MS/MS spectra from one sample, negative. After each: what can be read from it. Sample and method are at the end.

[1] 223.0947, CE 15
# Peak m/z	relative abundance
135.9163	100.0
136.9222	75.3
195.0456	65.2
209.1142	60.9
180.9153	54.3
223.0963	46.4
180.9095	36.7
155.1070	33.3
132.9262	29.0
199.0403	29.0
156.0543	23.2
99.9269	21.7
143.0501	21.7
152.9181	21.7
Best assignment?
Best ion formula, uncertain: C10H16NaO4-. Another ion of the same compound would help confirm this. Much of the strong signal is not assigned to this ion. Retention 5.5 min.

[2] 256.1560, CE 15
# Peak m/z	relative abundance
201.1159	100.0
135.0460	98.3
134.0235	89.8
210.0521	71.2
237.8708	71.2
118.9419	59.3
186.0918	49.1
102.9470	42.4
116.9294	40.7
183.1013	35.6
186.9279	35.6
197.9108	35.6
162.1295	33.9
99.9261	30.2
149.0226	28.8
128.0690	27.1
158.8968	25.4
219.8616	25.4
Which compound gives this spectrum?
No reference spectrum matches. Tentative formulas, best first: C13H22NO4- 0.37. Retention 5.7 min.

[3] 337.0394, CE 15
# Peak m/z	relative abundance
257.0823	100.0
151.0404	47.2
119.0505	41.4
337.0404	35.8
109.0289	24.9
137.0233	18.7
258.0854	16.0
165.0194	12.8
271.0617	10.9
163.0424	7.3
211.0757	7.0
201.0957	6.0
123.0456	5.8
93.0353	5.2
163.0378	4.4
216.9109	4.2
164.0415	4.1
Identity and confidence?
Best ion formula, uncertain: C15H13O7S-. Estimated probability 0.61. Retention 5.8 min.

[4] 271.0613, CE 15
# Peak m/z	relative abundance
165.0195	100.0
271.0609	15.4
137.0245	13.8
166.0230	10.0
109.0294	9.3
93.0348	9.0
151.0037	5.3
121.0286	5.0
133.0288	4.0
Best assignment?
[M-H]- of C15H12O5; best candidate, uncertain: BIDD:ER0071, O=C1c2c(O)cc(O)cc2OCC1c1ccc(O)cc1. Class: Isoflavonoids. Estimated probability 0.57. Retention 5.9 min.
Possible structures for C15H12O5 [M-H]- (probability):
  BIDD:ER0071, O=C1c2c(O)cc(O)cc2OCC1c1ccc(O)cc1: 0.57
  8-Hydroxydihydrodaidzein, O=C1c2ccc(O)c(O)c2OCC1c1ccc(O)cc1: 0.04
  5,7-dihydroxy-3-(4-hydroxyphenyl)-3,4-dihydrochromen-2-one, O=C1Oc2cc(O)cc(O)c2CC1c1ccc(O)cc1: 0.04
  6-Hydroxydihydrodaidzein, O=C1c2cc(O)c(O)cc2OCC1c1ccc(O)cc1: 0.03
  something else: 0.32

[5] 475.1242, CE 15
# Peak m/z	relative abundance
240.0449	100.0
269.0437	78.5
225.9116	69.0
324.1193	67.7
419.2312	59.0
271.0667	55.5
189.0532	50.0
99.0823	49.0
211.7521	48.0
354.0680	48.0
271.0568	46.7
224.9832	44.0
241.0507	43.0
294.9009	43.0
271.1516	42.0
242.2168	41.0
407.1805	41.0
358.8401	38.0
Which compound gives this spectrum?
Peaks explained: 271.0667 C8H15O10-, 269.0437 C15H9O5-, 99.0823 C6H11O-. Best ion formula, uncertain: C23H23O11-. Much of the strong signal is not assigned to this ion. Retention 5.9 min.

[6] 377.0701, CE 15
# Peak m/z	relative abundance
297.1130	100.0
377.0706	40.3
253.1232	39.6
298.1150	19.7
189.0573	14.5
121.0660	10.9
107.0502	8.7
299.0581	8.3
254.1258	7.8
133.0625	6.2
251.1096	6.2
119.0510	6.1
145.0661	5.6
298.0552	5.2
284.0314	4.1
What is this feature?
C18H17O7S-; most likely C18H18O7S as [M-H]-. No structure assigned. Estimated probability 0.89. Retention 6.0 min.
Possible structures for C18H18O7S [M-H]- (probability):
  Enterolactone 3''-sulfate, O=C1OCC(Cc2cccc(OS(=O)(=O)O)c2)C1Cc1cccc(O)c1: 0.39
  Enterolactone 3'-sulfate, O=C1OCC(Cc2cccc(O)c2)C1Cc1cccc(OS(=O)(=O)O)c1: 0.33
  something else: 0.28

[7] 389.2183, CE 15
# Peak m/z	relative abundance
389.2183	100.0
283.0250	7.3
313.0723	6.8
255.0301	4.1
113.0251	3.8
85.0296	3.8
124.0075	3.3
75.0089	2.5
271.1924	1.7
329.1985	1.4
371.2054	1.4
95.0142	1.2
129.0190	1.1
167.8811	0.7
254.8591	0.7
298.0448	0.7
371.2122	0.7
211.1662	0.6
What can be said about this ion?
The ion is C19H33O8-. Retention 6.1 min.

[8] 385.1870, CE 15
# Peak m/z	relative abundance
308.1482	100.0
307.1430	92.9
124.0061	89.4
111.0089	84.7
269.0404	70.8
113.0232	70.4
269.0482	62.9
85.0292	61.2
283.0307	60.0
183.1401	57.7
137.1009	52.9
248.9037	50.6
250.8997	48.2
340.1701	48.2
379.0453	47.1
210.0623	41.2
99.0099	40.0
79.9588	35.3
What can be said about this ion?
Best ion formula, uncertain: C19H29O8-. Much of the strong signal is not assigned to this ion. Retention 6.1 min.

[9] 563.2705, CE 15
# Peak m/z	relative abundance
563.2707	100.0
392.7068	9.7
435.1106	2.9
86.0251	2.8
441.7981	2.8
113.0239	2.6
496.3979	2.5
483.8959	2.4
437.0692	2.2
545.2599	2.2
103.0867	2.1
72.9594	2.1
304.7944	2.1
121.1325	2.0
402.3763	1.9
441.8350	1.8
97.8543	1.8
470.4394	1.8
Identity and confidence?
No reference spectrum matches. No confident formula. Mass differences fit H2O to 545.2599. Retention 6.2 min.

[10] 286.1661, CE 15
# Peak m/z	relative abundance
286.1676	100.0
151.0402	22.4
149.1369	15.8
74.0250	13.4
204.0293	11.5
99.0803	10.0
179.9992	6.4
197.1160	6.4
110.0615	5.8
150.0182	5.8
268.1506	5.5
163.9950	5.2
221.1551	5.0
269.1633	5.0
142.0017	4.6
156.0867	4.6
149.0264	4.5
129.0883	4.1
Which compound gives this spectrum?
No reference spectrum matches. No confident formula. Retention 6.3 min.

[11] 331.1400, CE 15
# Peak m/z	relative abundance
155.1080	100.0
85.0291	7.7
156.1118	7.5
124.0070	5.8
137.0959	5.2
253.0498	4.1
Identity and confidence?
Main product ions: 155.1080 C9H15O2-, 137.0959 C9H13O-, 85.0291 C4H5O2-. C15H23O8-; most likely C15H24O8 as [M-H]-. No structure assigned. Estimated probability 0.80. Retention 6.3 min.

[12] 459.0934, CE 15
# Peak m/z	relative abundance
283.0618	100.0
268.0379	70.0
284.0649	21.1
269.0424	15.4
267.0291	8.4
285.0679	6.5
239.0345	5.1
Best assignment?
[M-H]- of C22H20O11; a weak lead is Oroxyloside, COc1c(OC2OC(C(=O)O)C(O)C(O)C2O)cc2oc(-c3ccccc3)cc(=O)c2c1O or something close to it. Estimated probability 0.65. Retention 6.4 min.

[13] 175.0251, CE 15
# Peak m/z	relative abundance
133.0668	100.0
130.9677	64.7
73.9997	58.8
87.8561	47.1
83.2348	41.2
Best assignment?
Best ion formula, uncertain: C6H7O6-. Much of the strong signal is not assigned to this ion. Retention 6.4 min.

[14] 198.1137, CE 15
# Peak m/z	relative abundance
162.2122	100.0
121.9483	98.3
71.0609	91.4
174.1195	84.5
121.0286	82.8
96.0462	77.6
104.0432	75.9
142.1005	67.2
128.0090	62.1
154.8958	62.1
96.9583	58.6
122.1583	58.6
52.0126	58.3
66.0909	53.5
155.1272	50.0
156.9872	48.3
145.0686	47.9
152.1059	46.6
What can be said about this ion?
Best ion formula, uncertain: C10H16NO3-. Much of the strong signal is not assigned to this ion. Retention 6.4 min.

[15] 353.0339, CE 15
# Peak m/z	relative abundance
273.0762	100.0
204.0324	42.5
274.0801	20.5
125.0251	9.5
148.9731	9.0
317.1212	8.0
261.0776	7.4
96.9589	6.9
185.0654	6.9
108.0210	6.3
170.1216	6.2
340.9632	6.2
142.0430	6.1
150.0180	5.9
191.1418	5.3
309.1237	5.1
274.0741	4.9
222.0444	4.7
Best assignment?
Best ion formula, uncertain: C15H13O8S-. Estimated probability 0.60. Retention 6.5 min.

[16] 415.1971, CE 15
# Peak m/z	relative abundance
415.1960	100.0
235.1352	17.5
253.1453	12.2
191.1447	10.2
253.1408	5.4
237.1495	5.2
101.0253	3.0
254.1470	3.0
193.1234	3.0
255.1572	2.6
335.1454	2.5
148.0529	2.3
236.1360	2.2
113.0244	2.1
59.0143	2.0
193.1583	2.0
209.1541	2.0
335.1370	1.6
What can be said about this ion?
Best ion formula, uncertain: C20H31O9-. Estimated probability 0.62. Retention 6.5 min.

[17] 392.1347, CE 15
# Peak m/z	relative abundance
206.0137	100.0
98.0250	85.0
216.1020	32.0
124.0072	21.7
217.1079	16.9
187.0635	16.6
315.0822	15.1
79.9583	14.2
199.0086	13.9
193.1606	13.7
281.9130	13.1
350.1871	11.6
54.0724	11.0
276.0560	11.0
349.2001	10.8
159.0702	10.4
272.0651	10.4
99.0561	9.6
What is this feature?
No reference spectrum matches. No confident formula. Mass differences fit C6H8O6 to 216.1020. Retention 6.5 min.

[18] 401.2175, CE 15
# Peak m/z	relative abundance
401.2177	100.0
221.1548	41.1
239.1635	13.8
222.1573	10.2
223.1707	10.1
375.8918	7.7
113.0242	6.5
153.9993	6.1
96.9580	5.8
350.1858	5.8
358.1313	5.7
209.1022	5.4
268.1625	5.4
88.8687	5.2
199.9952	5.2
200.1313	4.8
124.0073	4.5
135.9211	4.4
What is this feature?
Assigned ions: 239.1635 C14H23O3-, 223.1707 C14H23O2-, 221.1548 C14H21O2-, 209.1022 C8H17O6-, 113.0242 C5H5O3-. Best ion formula, uncertain: C20H33O8-. Estimated probability 0.53. Retention 6.5 min.

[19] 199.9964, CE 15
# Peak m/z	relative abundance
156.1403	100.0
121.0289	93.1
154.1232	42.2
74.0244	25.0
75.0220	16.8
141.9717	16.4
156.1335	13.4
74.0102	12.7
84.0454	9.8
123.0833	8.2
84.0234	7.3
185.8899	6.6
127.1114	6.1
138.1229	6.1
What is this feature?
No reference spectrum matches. No confident formula. Retention 6.6 min.

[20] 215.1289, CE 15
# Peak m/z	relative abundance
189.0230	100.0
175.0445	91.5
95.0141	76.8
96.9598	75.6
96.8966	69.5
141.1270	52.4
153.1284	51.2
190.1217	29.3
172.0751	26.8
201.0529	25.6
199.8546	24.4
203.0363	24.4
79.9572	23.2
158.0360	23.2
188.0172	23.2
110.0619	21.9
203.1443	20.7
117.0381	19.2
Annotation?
Best ion formula, uncertain: C11H19O4-. Much of the strong signal is not assigned to this ion. Retention 6.6 min.

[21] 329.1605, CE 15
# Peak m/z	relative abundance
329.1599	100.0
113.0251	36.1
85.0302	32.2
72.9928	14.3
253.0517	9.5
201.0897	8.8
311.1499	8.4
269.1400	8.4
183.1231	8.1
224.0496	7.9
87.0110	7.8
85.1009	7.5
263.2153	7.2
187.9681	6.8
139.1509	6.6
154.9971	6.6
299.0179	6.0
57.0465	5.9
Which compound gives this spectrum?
Best ion formula, uncertain: C16H25O7-. Retention 6.6 min.

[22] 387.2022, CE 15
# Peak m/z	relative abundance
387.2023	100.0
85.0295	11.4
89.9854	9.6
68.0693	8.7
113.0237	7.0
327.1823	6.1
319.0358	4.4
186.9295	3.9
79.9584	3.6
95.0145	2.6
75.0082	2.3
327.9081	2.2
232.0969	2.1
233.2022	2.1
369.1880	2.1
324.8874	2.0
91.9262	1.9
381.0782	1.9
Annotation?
Best ion formula, uncertain: C19H31O8-. Retention 6.7 min.

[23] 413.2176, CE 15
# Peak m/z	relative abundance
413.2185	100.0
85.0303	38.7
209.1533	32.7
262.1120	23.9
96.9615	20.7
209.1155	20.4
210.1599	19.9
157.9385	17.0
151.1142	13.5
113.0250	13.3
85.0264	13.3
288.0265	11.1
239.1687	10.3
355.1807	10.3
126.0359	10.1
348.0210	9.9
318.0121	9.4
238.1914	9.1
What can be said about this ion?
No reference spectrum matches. No confident formula. Retention 6.7 min.

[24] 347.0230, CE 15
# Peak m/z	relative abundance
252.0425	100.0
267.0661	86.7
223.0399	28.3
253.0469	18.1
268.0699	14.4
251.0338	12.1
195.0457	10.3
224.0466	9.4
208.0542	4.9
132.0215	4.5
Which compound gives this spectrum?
[M-H]- of C16H12O7S; best candidate, uncertain: Formononetin 7-sulfate, COc1ccc(-c2coc3cc(OS(=O)(=O)O)ccc3c2=O)cc1. Class: Isoflavonoids. Estimated probability 0.60. Retention 6.8 min.
Possible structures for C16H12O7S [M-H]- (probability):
  Formononetin 7-sulfate, COc1ccc(-c2coc3cc(OS(=O)(=O)O)ccc3c2=O)cc1: 0.60
  something else: 0.40

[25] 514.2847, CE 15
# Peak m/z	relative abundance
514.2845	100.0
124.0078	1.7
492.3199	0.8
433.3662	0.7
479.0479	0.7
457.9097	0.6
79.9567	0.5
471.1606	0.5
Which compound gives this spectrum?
Best ion formula, uncertain: C26H44NO7S-. Retention 7.0 min.

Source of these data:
Mass spectrometer: Waters SYNAPT G2-S
